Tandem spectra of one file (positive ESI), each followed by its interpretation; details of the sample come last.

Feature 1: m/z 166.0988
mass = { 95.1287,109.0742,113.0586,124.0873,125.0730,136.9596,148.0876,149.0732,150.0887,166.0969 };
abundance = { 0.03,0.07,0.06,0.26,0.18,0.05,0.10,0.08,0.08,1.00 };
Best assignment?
Neutral losses: NH3 to 149.0732, H2O to 148.0876, C2H2O to 124.0873. RT 770 s.

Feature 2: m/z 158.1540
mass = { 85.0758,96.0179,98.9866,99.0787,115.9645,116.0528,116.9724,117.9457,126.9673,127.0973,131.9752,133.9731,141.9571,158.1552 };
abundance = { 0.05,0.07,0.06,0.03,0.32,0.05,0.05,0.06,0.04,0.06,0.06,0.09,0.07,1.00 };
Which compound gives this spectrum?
Ion formula probably C9H20NO+. RT 775 s.

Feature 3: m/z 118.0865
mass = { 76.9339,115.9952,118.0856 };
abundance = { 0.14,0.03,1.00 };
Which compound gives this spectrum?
Ion formula probably C5H12NO2+. This scan alone may not settle the call. RT 772 s.

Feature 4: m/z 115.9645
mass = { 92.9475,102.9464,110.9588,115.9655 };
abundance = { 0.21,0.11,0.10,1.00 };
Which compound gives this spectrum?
Likely inorganic or metal-containing ion. This scan alone may not settle the call. Estimated probability 0.76. RT 773 s.

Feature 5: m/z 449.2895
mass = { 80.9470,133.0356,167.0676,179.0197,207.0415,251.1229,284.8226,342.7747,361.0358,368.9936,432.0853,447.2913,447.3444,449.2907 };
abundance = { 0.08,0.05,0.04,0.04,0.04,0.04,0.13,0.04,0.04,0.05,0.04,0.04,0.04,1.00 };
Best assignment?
No annotation. RT 774 s.

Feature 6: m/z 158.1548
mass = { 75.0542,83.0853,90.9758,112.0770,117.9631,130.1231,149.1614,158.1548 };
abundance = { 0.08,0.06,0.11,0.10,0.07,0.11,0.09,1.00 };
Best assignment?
Ion formula probably C9H20NO+. This scan alone may not settle the call. RT 774 s.

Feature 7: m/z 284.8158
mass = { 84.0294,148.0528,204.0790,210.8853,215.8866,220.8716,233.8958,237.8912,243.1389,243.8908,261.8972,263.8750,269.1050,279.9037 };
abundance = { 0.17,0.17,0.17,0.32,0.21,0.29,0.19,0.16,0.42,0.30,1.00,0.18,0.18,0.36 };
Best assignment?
Likely inorganic or metal-containing ion. Estimated probability 0.65. RT 774 s.

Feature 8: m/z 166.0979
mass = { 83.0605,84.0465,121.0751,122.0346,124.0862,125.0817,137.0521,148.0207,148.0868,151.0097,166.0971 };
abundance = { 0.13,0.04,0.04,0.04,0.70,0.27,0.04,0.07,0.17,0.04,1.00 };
annotation = ["C4H7N2+ (loss of C4H5NO)","","C7H9N2+ (loss of CH3NO)","C5H4N3O+ (loss of C3H8)","C6H10N3+ (loss of C2H2O)","","","","C8H10N3+ (loss of H2O)","","precursor"]
Identity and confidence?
Ion C8H12N3O+, likely [M+H]+ of C8H11N3O; structure open. Estimated probability 0.86. RT 771 s.
Possible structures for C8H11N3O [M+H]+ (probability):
  N-(2,5-dimethylpyrimidin-4-yl)acetamide, CC(=O)Nc1nc(C)ncc1C (in silico) 0.09
  CC(=O)Nc1cnc(C)nc1C (in silico) 0.04
  CC(=O)Nc1nc(C)cnc1C (in silico) 0.04
  not listed 0.83

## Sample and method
MS platform: maXis 4G
Study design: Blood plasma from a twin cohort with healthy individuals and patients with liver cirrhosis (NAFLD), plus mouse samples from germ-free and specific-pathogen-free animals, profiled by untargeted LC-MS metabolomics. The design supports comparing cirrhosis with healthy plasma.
Run type: blank
Title: Nobel twin study blood plasma
